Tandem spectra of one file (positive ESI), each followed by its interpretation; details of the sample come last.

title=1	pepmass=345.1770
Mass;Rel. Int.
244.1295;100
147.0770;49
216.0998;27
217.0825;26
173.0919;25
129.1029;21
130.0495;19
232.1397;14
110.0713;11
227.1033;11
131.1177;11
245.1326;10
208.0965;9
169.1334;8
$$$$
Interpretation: Likely formula C14H24N4O6 ([M+H]+, ion C14H25N4O6+). Estimated probability 0.76. It comes off at 95 s.

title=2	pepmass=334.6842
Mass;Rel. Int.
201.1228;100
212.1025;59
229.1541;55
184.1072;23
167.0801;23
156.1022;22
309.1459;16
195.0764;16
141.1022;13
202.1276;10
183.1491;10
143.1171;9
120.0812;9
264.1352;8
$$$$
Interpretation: Fragments with one fitting formula: 120.0812 C8H10N+. It comes off at 276 s.

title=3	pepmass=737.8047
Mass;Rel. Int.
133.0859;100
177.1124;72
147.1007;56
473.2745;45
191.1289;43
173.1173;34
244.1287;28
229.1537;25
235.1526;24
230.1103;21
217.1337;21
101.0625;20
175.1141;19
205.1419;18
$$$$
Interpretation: No confident match or formula. It comes off at 447 s.

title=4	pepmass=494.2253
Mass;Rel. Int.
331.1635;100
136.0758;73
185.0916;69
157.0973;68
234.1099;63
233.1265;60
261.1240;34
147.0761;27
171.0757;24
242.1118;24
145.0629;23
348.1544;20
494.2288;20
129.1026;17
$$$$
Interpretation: Tentatively CC(NC(=O)CNC(=O)C(CO)NC(=O)C1CCCN1C(=O)C(N)Cc1ccc(O)cc1)C(=O)O or a related isomer (C22H31N5O8, [M+H]+). Estimated probability 0.67. It comes off at 206 s.
Chance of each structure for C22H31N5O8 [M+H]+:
  67% CC(NC(=O)CNC(=O)C(CO)NC(=O)C1CCCN1C(=O)C(N)Cc1ccc(O)cc1)C(=O)O
  33% other

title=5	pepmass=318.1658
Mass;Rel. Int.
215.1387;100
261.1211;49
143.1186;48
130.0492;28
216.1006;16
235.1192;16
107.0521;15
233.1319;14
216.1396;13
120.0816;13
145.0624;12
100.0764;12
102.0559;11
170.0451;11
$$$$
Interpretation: Best ion formula, uncertain: C13H24N3O6+. Estimated probability 0.57. It comes off at 124 s.

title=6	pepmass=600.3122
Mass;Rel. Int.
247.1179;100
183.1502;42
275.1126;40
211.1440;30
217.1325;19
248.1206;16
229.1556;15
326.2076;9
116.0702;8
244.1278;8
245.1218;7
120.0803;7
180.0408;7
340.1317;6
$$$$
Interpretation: Fragments with one fitting formula: 120.0803 C8H10N+, 116.0702 C5H10NO2+. It comes off at 362 s.

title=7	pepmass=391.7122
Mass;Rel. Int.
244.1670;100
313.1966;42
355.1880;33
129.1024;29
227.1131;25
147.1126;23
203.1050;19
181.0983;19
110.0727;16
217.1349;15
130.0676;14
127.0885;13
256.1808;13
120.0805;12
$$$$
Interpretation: Fragments with one fitting formula: 147.1126 C6H15N2O2+, 129.1024 C6H13N2O+, 120.0805 C8H10N+. It comes off at 175 s.

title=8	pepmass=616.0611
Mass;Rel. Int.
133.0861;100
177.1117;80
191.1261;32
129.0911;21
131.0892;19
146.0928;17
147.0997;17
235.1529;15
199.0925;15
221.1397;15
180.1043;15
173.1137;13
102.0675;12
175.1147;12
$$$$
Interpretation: Fragments with one fitting formula: 133.0861 C6H13O3+. Often a marker: 133.0861 (polyethylene glycol unit); isomers are possible. It comes off at 415 s.

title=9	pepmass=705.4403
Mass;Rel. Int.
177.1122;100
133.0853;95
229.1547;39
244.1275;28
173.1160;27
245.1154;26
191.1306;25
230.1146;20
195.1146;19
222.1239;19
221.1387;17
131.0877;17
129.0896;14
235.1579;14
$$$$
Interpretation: Unassigned. It comes off at 402 s.

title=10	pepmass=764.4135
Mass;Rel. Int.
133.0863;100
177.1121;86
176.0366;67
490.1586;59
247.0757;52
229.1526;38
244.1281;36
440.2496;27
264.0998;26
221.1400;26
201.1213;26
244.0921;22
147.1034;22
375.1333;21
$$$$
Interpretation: Fragments with one fitting formula: 133.0863 C6H13O3+. Often a marker: 133.0863 (polyethylene glycol unit); isomers are possible. It comes off at 400 s.

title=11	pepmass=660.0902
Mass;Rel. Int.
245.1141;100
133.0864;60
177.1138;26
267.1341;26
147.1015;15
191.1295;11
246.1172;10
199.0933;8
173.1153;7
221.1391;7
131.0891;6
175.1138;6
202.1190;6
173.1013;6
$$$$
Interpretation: Fragments with one fitting formula: 133.0864 C6H13O3+. Often a marker: 133.0864 (polyethylene glycol unit); isomers are possible. It comes off at 412 s.

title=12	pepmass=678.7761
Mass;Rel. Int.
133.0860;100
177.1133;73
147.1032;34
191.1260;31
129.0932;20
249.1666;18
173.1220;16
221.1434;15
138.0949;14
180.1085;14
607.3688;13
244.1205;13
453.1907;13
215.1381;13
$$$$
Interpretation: Unknown. It comes off at 452 s.

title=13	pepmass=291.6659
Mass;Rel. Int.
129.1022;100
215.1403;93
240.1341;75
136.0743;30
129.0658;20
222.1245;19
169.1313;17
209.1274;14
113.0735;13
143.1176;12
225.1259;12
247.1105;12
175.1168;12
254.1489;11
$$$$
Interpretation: No annotation. It comes off at 175 s.

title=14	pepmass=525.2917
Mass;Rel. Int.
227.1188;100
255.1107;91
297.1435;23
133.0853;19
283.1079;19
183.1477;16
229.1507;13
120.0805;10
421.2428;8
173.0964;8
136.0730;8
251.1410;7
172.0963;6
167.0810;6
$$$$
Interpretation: Best ion formula, uncertain: C25H41N4O8+. Estimated probability 0.61. It comes off at 391 s.

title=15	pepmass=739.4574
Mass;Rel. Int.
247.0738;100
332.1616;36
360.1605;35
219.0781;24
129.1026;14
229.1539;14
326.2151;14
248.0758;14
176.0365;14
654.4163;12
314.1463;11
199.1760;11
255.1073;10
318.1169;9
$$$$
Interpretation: Fragments with one fitting formula: 129.1026 C6H13N2O+. It comes off at 497 s.

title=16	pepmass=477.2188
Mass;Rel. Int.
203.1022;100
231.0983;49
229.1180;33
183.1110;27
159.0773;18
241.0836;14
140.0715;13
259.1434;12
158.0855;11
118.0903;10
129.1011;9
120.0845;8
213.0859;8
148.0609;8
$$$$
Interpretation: Likely formula C19H32N4O10 ([M+H]+, ion C19H33N4O10+). This scan alone may not settle the call. Estimated probability 0.90. It comes off at 161 s.

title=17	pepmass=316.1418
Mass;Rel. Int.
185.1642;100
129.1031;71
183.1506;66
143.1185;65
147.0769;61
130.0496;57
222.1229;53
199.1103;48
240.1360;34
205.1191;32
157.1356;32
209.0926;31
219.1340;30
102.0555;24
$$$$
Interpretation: Fragments with one fitting formula: 143.1185 C7H15N2O+, 130.0496 C5H8NO3+, 129.1031 C6H13N2O+. It comes off at 110 s.

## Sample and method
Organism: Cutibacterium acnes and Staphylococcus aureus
Acquired on: maXis
Preparation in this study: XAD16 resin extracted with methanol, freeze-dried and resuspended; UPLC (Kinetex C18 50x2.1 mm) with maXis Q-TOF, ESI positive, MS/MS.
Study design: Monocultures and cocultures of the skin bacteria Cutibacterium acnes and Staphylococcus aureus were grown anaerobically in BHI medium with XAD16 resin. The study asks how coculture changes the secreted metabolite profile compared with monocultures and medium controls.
This injection: medium: BHI with XAD16; extract: methanol-water (4:1); method: C18 reversed phase, maXis Q-TOF, ESI positive; setting: anaerobic; treatment: coculture; strain: KPA171202 and JE2; material: culture XAD16 extract
Title: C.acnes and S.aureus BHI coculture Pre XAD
